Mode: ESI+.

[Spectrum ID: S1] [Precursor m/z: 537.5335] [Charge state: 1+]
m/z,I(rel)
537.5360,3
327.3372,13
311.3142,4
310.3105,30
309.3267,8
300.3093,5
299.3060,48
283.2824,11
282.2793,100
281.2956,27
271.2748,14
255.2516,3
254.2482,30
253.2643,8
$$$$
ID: [M+H]+ of C34H68N2O2; a weak lead is N-[2-(hexadecanoylamino)ethyl]hexadecanamide, CCCCCCCCCCCCCCCC(=O)NCCNC(=O)CCCCCCCCCCCCCCC or something close to it. Retention time: 21.2 min.
Fragment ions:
  253.2643 = C16H33N2+
  254.2482 = C16H32NO+
  271.2748 = C16H35N2O+
  281.2956 = C18H37N2+
  282.2793 = C18H36NO+
  299.3060 = C18H39N2O+
  309.3267 = C20H41N2+
  310.3105 = C20H40NO+
  327.3372 = C20H43N2O+
  537.5360 = C34H69N2O2+ (precursor)
Ranked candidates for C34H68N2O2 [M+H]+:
  N-[2-(hexadecanoylamino)ethyl]hexadecanamide, CCCCCCCCCCCCCCCC(=O)NCCNC(=O)CCCCCCCCCCCCCCC 0.56
  CCCCCCCCCCCCCCCCCC(=O)NCCNC(=O)CCCCCCCCCCCCC (in silico) 0.04
  other 0.40

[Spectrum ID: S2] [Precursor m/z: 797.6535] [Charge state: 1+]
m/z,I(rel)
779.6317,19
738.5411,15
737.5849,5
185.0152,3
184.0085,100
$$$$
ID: Ion formula C46H90N2O6P+; adduct and structure open. This scan alone may not settle the call. Retention time: 21.4 min.

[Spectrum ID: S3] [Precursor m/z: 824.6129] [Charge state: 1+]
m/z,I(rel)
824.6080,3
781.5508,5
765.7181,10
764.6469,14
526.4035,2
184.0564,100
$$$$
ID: Best ion formula, uncertain: C47H87NO8P+. This scan alone may not settle the call. Retention time: 21.4 min.

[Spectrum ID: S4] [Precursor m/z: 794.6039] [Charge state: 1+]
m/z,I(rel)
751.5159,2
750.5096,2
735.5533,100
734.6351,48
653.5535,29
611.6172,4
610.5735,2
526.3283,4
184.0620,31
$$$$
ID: Tentatively the lipid PC 38:3 (C46H86NO8P, [M+H-H2O]+). Retention time: 21.5 min.
Fragment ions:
  735.5533 = C43H78NO6P+•

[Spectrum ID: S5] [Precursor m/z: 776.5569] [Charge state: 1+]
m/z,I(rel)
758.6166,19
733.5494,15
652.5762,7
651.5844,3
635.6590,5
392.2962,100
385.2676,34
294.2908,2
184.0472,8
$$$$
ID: Best ion formula, uncertain: C45H79NO7P+. Retention time: 21.5 min.
Fragment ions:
  392.2962 = C27H38NO+
  733.5494 = C44H78O6P+ (loss of HNCO)

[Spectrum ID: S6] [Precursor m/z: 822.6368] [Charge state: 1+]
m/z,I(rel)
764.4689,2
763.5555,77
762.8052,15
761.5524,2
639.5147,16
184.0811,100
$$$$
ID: Best ion formula, uncertain: C48H89NO7P+. This scan alone may not settle the call. Retention time: 21.5 min.

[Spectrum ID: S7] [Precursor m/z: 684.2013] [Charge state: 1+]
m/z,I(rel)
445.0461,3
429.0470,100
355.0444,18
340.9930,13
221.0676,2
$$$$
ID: Likely siloxane background ion. This scan alone may not settle the call. Retention time: 21.6 min.

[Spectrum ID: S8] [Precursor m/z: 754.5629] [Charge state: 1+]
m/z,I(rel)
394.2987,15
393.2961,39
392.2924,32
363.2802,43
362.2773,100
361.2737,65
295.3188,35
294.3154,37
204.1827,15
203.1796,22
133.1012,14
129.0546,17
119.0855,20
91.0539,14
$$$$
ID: Fragments with one fitting formula: 133.1012 C10H13+, 129.0546 C6H9O3+, 119.0855 C9H11+, 91.0539 C7H7+. Retention time: 21.7 min.

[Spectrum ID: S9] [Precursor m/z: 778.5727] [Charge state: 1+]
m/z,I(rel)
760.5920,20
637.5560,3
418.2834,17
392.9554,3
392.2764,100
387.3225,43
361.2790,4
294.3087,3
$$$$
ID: Best ion formula, uncertain: C45H81NO7P+. This scan alone may not settle the call. Retention time: 21.8 min.

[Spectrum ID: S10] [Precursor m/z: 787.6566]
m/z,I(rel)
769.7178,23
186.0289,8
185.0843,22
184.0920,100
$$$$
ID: Best ion formula, uncertain: C45H90N2O6P+. The selected precursor is its M+2 isotope peak. Retention time: 21.8 min.

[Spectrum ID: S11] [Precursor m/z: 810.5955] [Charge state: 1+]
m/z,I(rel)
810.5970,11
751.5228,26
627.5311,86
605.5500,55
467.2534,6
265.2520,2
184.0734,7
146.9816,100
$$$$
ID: Ion formula C44H86NNaO8P+; adduct and structure open. This scan alone may not settle the call. Retention time: 21.8 min.
Fragment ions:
  146.9816 = C2H5NaO4P+
  467.2534 = C23H41NaO6P+
  627.5311 = C39H72NaO4+
  751.5228 = C41H77NaO8P+ (loss of C3H9N)
  810.5970 = C44H86NNaO8P+ (precursor)

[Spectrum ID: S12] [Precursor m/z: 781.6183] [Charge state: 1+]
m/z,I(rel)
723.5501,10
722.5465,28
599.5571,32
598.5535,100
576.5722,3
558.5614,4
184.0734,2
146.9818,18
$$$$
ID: Ion C43H87N2NaO6P+, likely [M+Na]+ of C43H87N2O6P; structure open. Class: Sphingolipids. Retention time: 21.9 min.
Fragment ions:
  146.9818 = C2H5NaO4P+
  722.5465 = C40H78NNaO6P+ (loss of C3H9N)

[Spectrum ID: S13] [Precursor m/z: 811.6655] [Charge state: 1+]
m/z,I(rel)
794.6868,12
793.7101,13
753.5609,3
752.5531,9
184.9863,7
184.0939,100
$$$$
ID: Best ion formula, uncertain: C47H92N2O6P+. This scan alone may not settle the call. Retention time: 22.0 min.

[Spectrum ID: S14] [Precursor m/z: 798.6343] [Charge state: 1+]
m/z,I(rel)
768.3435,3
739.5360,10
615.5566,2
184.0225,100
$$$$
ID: Best ion formula, uncertain: C46H89NO7P+. Retention time: 22.1 min.

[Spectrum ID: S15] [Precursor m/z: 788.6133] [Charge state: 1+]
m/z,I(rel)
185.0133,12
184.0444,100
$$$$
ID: Ion formula C44H87NO8P+; adduct and structure open. This scan alone may not settle the call. Retention time: 22.1 min.

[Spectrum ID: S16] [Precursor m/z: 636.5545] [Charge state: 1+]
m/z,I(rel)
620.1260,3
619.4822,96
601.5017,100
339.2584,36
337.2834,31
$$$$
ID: Ion formula C39H74NO5+; adduct and structure open. This scan alone may not settle the call. Retention time: 22.3 min.

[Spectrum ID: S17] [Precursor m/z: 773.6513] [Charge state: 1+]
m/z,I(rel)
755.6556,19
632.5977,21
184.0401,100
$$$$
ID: Best ion formula, uncertain: C44H90N2O6P+. This scan alone may not settle the call. Retention time: 22.3 min.

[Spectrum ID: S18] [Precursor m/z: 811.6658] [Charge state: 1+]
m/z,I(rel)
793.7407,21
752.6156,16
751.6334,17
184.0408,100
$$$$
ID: Best ion formula, uncertain: C47H92N2O6P+. This scan alone may not settle the call. Retention time: 22.4 min.

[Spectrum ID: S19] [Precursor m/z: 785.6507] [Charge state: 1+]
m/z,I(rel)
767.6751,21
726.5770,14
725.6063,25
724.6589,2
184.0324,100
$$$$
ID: Ion formula C45H90N2O6P+; adduct and structure open. This scan alone may not settle the call. Retention time: 22.4 min.

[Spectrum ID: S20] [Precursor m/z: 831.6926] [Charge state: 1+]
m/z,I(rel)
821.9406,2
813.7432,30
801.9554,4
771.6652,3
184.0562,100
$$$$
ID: Best ion formula, uncertain: C47H96N2O7P+. This scan alone may not settle the call. Retention time: 22.4 min.

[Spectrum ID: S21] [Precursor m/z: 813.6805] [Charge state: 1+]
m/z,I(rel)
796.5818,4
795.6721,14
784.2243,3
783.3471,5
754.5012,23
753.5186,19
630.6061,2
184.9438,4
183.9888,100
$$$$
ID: Likely the lipid SM 42:2;O2 (C47H93N2O6P, [M+H]+). This scan alone may not settle the call. Retention time: 22.5 min.
Fragment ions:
  795.6721 = C47H92N2O5P+ (loss of H2O)

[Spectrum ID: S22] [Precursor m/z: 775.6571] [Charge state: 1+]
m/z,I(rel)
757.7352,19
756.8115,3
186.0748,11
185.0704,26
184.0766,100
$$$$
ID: Likely the lipid SM 39:1;O2 (C44H89N2O6P, [M+H]+). The selected precursor is its M+2 isotope peak. Retention time: 22.5 min.

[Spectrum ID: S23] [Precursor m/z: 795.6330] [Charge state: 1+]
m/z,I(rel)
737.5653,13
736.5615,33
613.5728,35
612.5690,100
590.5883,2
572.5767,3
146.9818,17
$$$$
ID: Ion C44H89N2NaO6P+, likely [M+Na]+ of C44H89N2O6P; structure open. Class: Sphingolipids. Retention time: 22.5 min.
Fragment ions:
  146.9818 = C2H5NaO4P+
  736.5615 = C41H80NNaO6P+ (loss of C3H9N)

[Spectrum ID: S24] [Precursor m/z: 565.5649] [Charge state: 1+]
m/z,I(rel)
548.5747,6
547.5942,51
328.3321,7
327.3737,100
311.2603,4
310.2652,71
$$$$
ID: Ion formula C36H73N2O2+; adduct and structure open. This scan alone may not settle the call. Retention time: 22.6 min.

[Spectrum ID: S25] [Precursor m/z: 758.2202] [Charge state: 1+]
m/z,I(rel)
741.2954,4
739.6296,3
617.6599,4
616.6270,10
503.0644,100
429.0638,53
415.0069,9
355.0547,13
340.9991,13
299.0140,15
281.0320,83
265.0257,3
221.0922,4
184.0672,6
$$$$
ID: Likely siloxane background ion. This scan alone may not settle the call. Retention time: 22.6 min.

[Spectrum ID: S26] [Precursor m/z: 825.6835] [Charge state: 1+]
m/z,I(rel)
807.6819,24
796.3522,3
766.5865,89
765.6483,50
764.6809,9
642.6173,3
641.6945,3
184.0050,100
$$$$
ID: Ion formula C48H94N2O6P+; adduct and structure open. This scan alone may not settle the call. Retention time: 22.6 min.

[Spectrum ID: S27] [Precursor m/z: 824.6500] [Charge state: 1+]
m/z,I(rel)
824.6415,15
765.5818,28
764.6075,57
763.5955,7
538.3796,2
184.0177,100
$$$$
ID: Best ion formula, uncertain: C48H91NO7P+. This scan alone may not settle the call. Some main peaks are unassigned, so the spectrum may be mixed. Retention time: 22.8 min.

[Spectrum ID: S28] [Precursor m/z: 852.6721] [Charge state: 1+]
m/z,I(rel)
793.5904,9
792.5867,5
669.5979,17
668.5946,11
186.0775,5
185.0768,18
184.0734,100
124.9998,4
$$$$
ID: Likely the lipid PC O-42:5 (C50H92NO7P, [M+H]+). The selected precursor is its M+2 isotope peak. Retention time: 22.8 min.

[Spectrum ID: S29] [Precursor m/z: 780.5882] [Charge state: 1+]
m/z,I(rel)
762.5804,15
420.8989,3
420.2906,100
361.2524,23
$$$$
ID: Best ion formula, uncertain: C45H83NO7P+. This scan alone may not settle the call. Retention time: 22.9 min.
Fragment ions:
  361.2524 = C26H33O+
  420.2906 = C28H38NO2+
  762.5804 = C45H81NO6P+ (loss of H2O)

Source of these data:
Organism or sample type: Homo sapiens
Run details: extract: modified Folch chloroform/methanol; method: LC-MS positive mode, Orbitrap Velos, CSH column; material: plasma
Project: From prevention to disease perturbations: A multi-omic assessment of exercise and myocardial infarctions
